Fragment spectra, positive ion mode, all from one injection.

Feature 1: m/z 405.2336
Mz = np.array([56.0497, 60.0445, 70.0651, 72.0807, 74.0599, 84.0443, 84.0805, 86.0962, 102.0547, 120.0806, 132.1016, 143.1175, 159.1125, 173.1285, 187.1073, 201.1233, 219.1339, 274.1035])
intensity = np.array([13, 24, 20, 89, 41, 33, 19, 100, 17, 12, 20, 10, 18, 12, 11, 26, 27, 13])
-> Ion formula probably C17H33N4O7+. Elutes at 98 s.
Annotated peaks: 56.0497 C3H6N+; 60.0445 C2H6NO+; 70.0651 C4H8N+; 72.0807 C4H10N+; 74.0599 C3H8NO+; 84.0443 C4H6NO+; 84.0805 C5H10N+; 86.0962 C5H12N+; 102.0547 C4H8NO2+; 120.0806 C8H10N+; 132.1016 C6H14NO2+; 143.1175 C7H15N2O+; 159.1125 C7H15N2O2+; 173.1285 C8H17N2O2+; 187.1073 C8H15N2O3+; 201.1233 C9H17N2O3+; 219.1339 C9H19N2O4+; 274.1035 C10H16N3O6+

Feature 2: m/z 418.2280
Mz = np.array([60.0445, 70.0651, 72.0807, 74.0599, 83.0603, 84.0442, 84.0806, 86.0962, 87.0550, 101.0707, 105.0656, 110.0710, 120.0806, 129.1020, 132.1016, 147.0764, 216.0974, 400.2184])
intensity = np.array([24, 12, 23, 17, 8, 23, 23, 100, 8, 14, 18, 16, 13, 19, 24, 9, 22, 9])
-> Likely formula C17H31N5O7 ([M+H]+, ion C17H32N5O7+). Elutes at 46 s.
Annotated peaks: 60.0445 C2H6NO+; 70.0651 C4H8N+; 72.0807 C4H10N+; 74.0599 C3H8NO+; 83.0603 C4H7N2+; 84.0442 C4H6NO+; 84.0806 C5H10N+; 86.0962 C5H12N+; 87.0550 C3H7N2O+; 101.0707 C4H9N2O+; 105.0656 C3H9N2O2+; 110.0710 C5H8N3+; 120.0806 C8H10N+; 129.1020 C6H13N2O+; 132.1016 C6H14NO2+; 147.0764 C5H11N2O3+; 216.0974 C8H14N3O4+; 400.2184 C17H30N5O6+

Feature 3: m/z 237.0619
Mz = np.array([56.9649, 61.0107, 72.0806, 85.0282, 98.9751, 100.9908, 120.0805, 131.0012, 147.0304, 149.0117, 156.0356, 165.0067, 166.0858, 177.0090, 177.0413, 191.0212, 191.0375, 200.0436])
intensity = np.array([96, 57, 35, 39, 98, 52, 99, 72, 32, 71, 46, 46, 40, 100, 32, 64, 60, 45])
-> Neutral losses: C2H6O to 191.0212, C2H4O2 to 177.0413. Small ions: 85.0282 C4H5O2+, 72.0806 C4H10N+. Formula: undetermined. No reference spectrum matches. Elutes at 22 s.

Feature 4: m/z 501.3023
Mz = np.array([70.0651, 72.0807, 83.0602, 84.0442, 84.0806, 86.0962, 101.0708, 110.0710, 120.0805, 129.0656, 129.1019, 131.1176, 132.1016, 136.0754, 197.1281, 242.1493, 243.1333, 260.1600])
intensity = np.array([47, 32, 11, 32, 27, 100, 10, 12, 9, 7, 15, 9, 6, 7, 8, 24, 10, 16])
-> Ion formula probably C22H41N6O7+. Elutes at 137 s.
Annotated peaks: 70.0651 C4H8N+; 72.0807 C4H10N+; 83.0602 C4H7N2+; 84.0442 C4H6NO+; 84.0806 C5H10N+; 86.0962 C5H12N+; 101.0708 C4H9N2O+; 110.0710 C5H8N3+; 120.0805 C8H10N+; 129.0656 C5H9N2O2+; 129.1019 C6H13N2O+; 131.1176 C6H15N2O+; 132.1016 C6H14NO2+; 136.0754 C8H10NO+; 197.1281 C10H17N2O2+; 242.1493 C11H20N3O3+; 243.1333 C11H19N2O4+; 260.1600 C11H22N3O4+

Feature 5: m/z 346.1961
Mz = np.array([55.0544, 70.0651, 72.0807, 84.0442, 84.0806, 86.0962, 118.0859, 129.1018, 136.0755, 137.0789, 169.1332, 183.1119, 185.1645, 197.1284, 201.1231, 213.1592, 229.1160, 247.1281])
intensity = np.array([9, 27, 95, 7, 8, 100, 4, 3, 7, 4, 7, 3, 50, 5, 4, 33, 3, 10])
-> [M+H]+ of C15H27N3O6; a weak lead is Leu-Asp-Val, CC(C)CC(N)C(=O)NC(CC(=O)O)C(=O)NC(C(=O)O)C(C)C or something close to it. Class: Polypeptides. Elutes at 91 s.
Annotated peaks: 55.0544 C4H7+; 70.0651 C4H8N+; 72.0807 C4H10N+; 84.0442 C4H6NO+; 84.0806 C5H10N+; 86.0962 C5H12N+; 136.0755 C8H10NO+; 169.1332 C9H17N2O+; 185.1645 C10H21N2O+; 197.1284 C10H17N2O2+; 213.1592 C11H21N2O2+; 247.1281 C10H19N2O5+

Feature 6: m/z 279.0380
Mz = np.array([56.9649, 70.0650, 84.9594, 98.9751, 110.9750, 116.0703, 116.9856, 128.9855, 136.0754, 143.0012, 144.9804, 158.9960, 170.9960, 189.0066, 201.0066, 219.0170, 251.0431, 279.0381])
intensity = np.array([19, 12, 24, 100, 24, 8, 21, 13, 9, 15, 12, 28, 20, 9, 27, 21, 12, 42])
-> Probably not a sample metabolite as such: calcium adduct ion, CaC8H15O8+. Elutes at 20 s.

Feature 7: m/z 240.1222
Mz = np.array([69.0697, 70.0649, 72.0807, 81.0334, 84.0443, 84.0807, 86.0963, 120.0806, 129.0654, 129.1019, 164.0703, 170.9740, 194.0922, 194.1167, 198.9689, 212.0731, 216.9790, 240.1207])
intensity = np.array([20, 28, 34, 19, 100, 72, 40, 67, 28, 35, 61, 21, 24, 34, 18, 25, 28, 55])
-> Neutral losses: CH2O2 to 194.1167. Candidate ion formulas, none certain: C12H18NO4+ (69% of fragment height). Top candidate: [M+H]+ of C12H17NO4. Under C12H18NO4+: fragments: 194.1167 C11H16NO2+, 164.0703 C9H10NO2+, 120.0806 C8H10N+, 86.0963 C5H12N+, 84.0807 C5H10N+, 84.0443 C4H6NO+, 81.0334 C5H5O+, 72.0807 C4H10N+, 70.0649 C4H8N+, 69.0697 C5H9+. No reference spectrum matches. Elutes at 118 s.

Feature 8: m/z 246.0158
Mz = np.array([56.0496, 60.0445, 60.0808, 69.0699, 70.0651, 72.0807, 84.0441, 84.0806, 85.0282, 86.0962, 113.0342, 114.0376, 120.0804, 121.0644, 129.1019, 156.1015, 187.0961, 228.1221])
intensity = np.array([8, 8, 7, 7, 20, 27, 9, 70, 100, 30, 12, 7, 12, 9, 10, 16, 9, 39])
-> Small ions: 113.0342 C4H5N2O2+, 85.0282 C4H5O2+, 84.0441 C4H6NO+, 70.0651 C4H8N+, 60.0445 C2H6NO+, 56.0496 C3H6N+. Commonly read as 85.0282 (the acylcarnitine marker), 70.0651 (proline immonium), though other structures fit. Formula: undetermined. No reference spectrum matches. Elutes at 115 s.

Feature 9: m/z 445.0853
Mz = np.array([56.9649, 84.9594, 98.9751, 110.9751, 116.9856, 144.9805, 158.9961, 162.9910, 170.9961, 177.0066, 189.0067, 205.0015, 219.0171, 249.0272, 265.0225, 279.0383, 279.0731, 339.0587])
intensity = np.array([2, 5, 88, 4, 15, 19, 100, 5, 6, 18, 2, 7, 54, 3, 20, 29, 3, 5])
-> Neutral losses: C6H12O6 to 265.0225. Candidate ion formulas, none certain: C19H22N2NaO5S2+ (98% of fragment height). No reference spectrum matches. Elutes at 19 s.

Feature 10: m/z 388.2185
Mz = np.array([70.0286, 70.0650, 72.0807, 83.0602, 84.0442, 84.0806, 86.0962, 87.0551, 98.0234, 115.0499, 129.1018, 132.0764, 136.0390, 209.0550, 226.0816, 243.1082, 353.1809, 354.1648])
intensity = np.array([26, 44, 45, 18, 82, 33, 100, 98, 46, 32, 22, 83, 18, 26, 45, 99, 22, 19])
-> Ion formula probably C16H30N5O6+. Elutes at 136 s.
Candidates for C16H29N5O6 [M+H]+, with the chance of each: Leu-Gln-Gln, CC(C)CC(N)C(=O)NC(CCC(N)=O)C(=O)NC(CCC(N)=O)C(=O)O 0.08; CCC(C)C(NC(=O)C(CCC(N)=O)NC(=O)C(N)CC(N)=O)C(=O)OC (in silico) 0.04; COC(=O)C(CC(C)C)NC(=O)C(CCC(N)=O)NC(=O)C(N)CC(N)=O (in silico) 0.03; none of these 0.85
Annotated peaks: 70.0286 C3H4NO+; 70.0650 C4H8N+; 72.0807 C4H10N+; 83.0602 C4H7N2+; 84.0442 C4H6NO+; 84.0806 C5H10N+; 86.0962 C5H12N+; 87.0551 C3H7N2O+; 98.0234 C4H4NO2+; 115.0499 C4H7N2O2+; 129.1018 C6H13N2O+; 132.0764 C4H10N3O2+; 136.0390 C7H6NO2+; 209.0550 C9H9N2O4+; 226.0816 C9H12N3O4+; 243.1082 C9H15N4O4+; 353.1809 C16H25N4O5+

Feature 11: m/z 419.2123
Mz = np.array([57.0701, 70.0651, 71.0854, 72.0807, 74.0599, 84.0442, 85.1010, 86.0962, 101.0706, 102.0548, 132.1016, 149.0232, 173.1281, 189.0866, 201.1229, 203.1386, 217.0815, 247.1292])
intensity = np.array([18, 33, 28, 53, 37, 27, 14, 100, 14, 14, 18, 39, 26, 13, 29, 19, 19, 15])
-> Likely formula C17H30N4O8 ([M+H]+, ion C17H31N4O8+). Elutes at 111 s.
Annotated peaks: 57.0701 C4H9+; 70.0651 C4H8N+; 71.0854 C5H11+; 72.0807 C4H10N+; 74.0599 C3H8NO+; 84.0442 C4H6NO+; 85.1010 C6H13+; 86.0962 C5H12N+; 101.0706 C4H9N2O+; 102.0548 C4H8NO2+; 132.1016 C6H14NO2+; 149.0232 C8H5O3+; 173.1281 C8H17N2O2+; 189.0866 C7H13N2O4+; 201.1229 C9H17N2O3+; 203.1386 C9H19N2O3+; 217.0815 C8H13N2O5+; 247.1292 C10H19N2O5+

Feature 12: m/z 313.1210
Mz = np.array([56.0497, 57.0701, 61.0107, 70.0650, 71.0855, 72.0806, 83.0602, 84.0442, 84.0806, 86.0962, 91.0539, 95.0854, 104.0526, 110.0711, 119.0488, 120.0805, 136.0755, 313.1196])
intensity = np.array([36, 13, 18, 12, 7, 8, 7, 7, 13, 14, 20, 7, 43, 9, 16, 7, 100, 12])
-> [M+H]+ of C14H20N2O4S; probably Methionyl-tyrosine, CSCCC(N)C(=O)NC(Cc1ccc(O)cc1)C(=O)O or a near isomer. Class: Carboxylic acids and derivatives. Elutes at 100 s.
Candidates for C14H20N2O4S [M+H]+, with the chance of each: Methionyl-tyrosine, CSCCC(N)C(=O)NC(Cc1ccc(O)cc1)C(=O)O 0.76; none of these 0.24
Annotated peaks: 56.0497 C3H6N+; 57.0701 C4H9+; 61.0107 C2H5S+; 70.0650 C4H8N+; 71.0855 C5H11+; 72.0806 C4H10N+; 83.0602 C4H7N2+; 84.0442 C4H6NO+; 84.0806 C5H10N+; 86.0962 C5H12N+; 91.0539 C7H7+; 95.0854 C7H11+; 104.0526 C4H10NS+; 119.0488 C8H7O+; 120.0805 C8H10N+; 136.0755 C8H10NO+; 313.1196 precursor

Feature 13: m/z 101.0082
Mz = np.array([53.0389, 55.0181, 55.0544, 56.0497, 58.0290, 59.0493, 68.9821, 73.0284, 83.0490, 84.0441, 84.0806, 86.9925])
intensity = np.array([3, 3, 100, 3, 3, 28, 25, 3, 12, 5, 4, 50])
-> Neutral losses: CH4O to 68.9821. Formula: undetermined. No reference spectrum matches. Elutes at 21 s.

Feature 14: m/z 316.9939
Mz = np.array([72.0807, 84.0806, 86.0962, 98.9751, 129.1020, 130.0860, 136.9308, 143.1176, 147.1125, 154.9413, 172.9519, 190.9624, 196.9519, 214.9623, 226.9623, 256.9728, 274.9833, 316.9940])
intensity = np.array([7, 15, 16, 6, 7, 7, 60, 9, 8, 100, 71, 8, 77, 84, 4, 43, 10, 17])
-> Reads as inorganic or metal-containing ion. Elutes at 24 s.

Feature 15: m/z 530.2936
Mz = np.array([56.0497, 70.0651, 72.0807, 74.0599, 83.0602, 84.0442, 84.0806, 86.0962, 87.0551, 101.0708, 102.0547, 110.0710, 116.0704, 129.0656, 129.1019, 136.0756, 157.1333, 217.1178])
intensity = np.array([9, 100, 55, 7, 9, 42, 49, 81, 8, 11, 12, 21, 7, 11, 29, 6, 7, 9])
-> Likely formula C22H39N7O8 ([M+H]+, ion C22H40N7O8+). This scan alone may not settle the call. Elutes at 131 s.
Annotated peaks: 56.0497 C3H6N+; 70.0651 C4H8N+; 72.0807 C4H10N+; 74.0599 C3H8NO+; 83.0602 C4H7N2+; 84.0442 C4H6NO+; 84.0806 C5H10N+; 86.0962 C5H12N+; 87.0551 C3H7N2O+; 101.0708 C4H9N2O+; 102.0547 C4H8NO2+; 110.0710 C5H8N3+; 116.0704 C5H10NO2+; 129.0656 C5H9N2O2+; 129.1019 C6H13N2O+; 136.0756 C8H10NO+; 157.1333 C8H17N2O+; 217.1178 C9H17N2O4+

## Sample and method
Sample origin: Mus musculus
Instrument: Q Exactive
Study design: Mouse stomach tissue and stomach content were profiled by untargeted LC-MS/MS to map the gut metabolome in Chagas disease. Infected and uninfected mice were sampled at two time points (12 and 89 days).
Material: stomach tissue
Method: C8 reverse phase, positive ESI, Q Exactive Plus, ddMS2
Study: Mice GIMap Stomach Positive
MassIVE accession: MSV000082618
